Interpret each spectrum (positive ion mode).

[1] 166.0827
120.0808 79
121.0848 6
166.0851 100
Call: Tentative composition C7H13NNaO2+. This scan alone may not settle the call. RT 0.9 min.

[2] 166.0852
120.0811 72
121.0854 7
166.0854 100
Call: The ion is C9H12NO2+. RT 0.9 min.
Peak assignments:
166.0854 precursor
120.0811 C8H10N+ (loss of CH2O2)
Chance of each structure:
Cinnamic acid, O=C(O)C=Cc1ccccc1 as [M+NH4]+ (0.30)
Phenylalanine, NC(Cc1ccccc1)C(=O)O as [M+H]+ (0.08)
not listed (0.62)

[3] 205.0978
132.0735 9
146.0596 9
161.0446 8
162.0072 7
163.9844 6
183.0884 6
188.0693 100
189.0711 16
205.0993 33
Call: Tentatively Tryptophan, NC(Cc1c[nH]c2ccccc12)C(=O)O or a related isomer (C11H12N2O2, [M+H]+). This scan alone may not settle the call. RT 1.0 min.
Peak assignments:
205.0993 precursor
188.0693 C11H10NO2+ (loss of NH3)
146.0596 C9H8NO+ (loss of C2H5NO)
Chance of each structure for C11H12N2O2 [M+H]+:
Tryptophan, NC(Cc1c[nH]c2ccccc12)C(=O)O (0.41)
not listed (0.59)

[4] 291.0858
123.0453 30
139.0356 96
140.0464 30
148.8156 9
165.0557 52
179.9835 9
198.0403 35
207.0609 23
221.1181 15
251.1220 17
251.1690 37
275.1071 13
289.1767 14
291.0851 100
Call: Likely formula C15H14O6 ([M+H]+, ion C15H15O6+). Some main peaks are unassigned, so the spectrum may be mixed. RT 2.3 min.

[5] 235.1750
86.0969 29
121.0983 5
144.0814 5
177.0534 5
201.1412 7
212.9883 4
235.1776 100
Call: Low-mass fragments fit 86.0969 C5H12N+. Possible markers: 86.0969 (leucine or isoleucine immonium). Formula: undetermined. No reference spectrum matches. RT 2.3 min.

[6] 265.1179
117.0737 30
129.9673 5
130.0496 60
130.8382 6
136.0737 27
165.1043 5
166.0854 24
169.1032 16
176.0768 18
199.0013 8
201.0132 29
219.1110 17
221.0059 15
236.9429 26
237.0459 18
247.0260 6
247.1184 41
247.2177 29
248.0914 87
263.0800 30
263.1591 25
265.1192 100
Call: Likely formula C13H16N2O4 ([M+H]+, ion C13H17N2O4+). RT 2.3 min.

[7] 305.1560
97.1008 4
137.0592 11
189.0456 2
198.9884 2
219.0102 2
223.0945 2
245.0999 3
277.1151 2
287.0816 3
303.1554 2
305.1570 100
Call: Tentatively Hexaethylene glycol, OCCOCCOCCOCCOCCOCCO or a related isomer (C12H26O7, [M+Na]+). Class: Organooxygen compounds. Another ion of the same compound would help confirm this. RT 2.3 min.
Peak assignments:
245.0999 C9H18NaO6+ (loss of C3H8O)
137.0592 C8H9O2+
97.1008 C7H13+

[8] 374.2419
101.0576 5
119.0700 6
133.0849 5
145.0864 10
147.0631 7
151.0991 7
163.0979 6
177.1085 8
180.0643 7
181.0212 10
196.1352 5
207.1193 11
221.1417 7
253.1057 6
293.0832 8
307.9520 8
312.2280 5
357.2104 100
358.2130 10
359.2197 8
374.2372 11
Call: Low-mass fragments fit 145.0864 C7H13O3+, 119.0700 C5H11O3+. Formula: undetermined. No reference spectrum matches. RT 2.4 min.

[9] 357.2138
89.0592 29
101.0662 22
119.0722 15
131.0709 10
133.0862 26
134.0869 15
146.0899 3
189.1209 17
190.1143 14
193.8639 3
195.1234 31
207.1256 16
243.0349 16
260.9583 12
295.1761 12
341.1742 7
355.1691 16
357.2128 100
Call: Tentative composition C15H33O9+. Another ion of the same compound would help confirm this. RT 2.4 min.

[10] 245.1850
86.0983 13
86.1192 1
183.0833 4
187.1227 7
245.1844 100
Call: Tentative composition C12H25N2O3+. RT 2.5 min.

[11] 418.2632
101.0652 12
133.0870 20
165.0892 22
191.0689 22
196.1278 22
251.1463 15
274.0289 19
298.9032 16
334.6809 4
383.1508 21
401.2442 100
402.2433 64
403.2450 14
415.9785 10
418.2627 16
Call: Tentative composition C17H40NO10+. This scan alone may not settle the call. Some main peaks are unassigned, so the spectrum may be mixed. RT 2.5 min.

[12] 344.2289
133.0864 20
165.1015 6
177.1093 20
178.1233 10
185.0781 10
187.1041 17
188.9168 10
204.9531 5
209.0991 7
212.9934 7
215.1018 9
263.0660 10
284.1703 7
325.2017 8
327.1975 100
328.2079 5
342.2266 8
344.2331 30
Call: The ion is C14H34NO8+. This scan alone may not settle the call. RT 2.5 min.

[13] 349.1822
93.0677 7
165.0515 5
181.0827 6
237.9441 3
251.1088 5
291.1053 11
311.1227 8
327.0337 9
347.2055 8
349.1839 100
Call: Tentative composition C18H23F2N4O+. This scan alone may not settle the call. RT 2.5 min.

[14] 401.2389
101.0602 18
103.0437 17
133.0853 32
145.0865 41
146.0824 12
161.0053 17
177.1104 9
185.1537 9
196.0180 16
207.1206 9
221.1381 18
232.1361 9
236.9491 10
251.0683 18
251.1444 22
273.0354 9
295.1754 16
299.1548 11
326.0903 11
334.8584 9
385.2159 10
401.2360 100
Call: Tentative composition C17H37O10+. This scan alone may not settle the call. RT 2.5 min.

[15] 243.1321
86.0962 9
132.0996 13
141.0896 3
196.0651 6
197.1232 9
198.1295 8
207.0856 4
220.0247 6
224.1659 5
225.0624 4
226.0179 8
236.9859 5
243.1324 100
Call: The ion is C11H19N2O4+. This scan alone may not settle the call. RT 2.6 min.

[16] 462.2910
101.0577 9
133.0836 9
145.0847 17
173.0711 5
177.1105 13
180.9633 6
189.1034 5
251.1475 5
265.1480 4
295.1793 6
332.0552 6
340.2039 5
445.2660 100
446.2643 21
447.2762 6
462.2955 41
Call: Likely formula C19H40O11 ([M+NH4]+, ion C19H44NO11+). Class: Glycerolipids. This scan alone may not settle the call. RT 2.7 min.
Peak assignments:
462.2955 precursor
445.2660 C19H41O11+ (loss of NH3)
251.1475 C11H23O6+
145.0847 C7H13O3+
Chance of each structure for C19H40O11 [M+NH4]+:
OCCOCCOCCOCCOCCOCC(O)COCCOCCOCCO (in silico) (0.07)
OCCOCCOCCOCCOCC(O)COCCOCCOCCOCCO (in silico) (0.05)
not listed (0.88)

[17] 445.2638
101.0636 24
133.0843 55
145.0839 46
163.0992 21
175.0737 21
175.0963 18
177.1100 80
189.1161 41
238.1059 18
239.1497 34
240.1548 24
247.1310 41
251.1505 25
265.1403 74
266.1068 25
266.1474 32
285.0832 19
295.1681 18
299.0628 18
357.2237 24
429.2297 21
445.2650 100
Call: Tentative composition C20H37N4O7+. This scan alone may not settle the call. RT 2.7 min.
Peak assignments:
445.2650 precursor
357.2237 C17H31N3O5+•
295.1681 C18H21N3O+•
285.0832 C12H15NO7+•
265.1403 C10H21N2O6+
240.1548 C8H22N3O5+
175.0963 C8H15O4+
175.0737 C9H9N3O+•
163.0992 C10H13NO+•

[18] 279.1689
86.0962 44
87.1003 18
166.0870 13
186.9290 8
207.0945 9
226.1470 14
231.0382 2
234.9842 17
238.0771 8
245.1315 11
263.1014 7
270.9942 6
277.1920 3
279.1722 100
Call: Likely formula C15H22N2O3 ([M+H]+, ion C15H23N2O3+). RT 2.7 min.

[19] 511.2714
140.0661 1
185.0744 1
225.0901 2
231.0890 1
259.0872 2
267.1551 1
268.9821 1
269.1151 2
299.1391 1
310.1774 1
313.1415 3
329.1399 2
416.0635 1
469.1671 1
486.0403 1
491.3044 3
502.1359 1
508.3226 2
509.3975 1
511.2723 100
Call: The ion is C21H44NaO12+. Another ion of the same compound would help confirm this. RT 2.7 min.

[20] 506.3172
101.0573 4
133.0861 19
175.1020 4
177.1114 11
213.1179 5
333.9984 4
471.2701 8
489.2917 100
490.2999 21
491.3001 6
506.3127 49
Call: Likely formula C21H44O12 ([M+NH4]+, ion C21H48NO12+). Class: Glycerolipids. This scan alone may not settle the call. RT 2.8 min.
Peak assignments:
506.3127 precursor
489.2917 C21H45O12+ (loss of NH3)
177.1114 C8H17O4+
133.0861 C6H13O3+
Chance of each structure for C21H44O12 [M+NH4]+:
OCCOCCOCCOCCOCCOCC(O)COCCOCCOCCOCCO (in silico) (0.06)
OCCOCCOCCOCCOCCOCCOCC(O)COCCOCCOCCO (in silico) (0.04)
not listed (0.90)

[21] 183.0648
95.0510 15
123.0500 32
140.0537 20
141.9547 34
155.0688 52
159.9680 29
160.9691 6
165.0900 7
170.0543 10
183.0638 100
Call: Likely formula C9H10O4 ([M+H]+, ion C9H11O4+). RT 2.8 min.

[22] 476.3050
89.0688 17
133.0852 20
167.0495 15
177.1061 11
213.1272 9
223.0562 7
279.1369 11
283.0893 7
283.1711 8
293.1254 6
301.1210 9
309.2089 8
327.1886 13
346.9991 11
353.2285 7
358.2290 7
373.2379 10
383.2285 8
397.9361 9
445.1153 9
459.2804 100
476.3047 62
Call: Tentative composition C20H46NO11+. This scan alone may not settle the call. RT 2.9 min.
Peak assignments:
476.3047 precursor
459.2804 C20H43O11+ (loss of NH3)
383.2285 C17H35O9+ (loss of C3H11NO2)
213.1272 C15H17O+
167.0495 C12H7O+
133.0852 C6H13O3+

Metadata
Organism or sample type: Homo sapiens
Mass spectrometer: maXis
Preparation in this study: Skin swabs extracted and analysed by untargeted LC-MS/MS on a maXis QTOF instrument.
Clinical group: psoriasis
Material: skin swab
Dataset: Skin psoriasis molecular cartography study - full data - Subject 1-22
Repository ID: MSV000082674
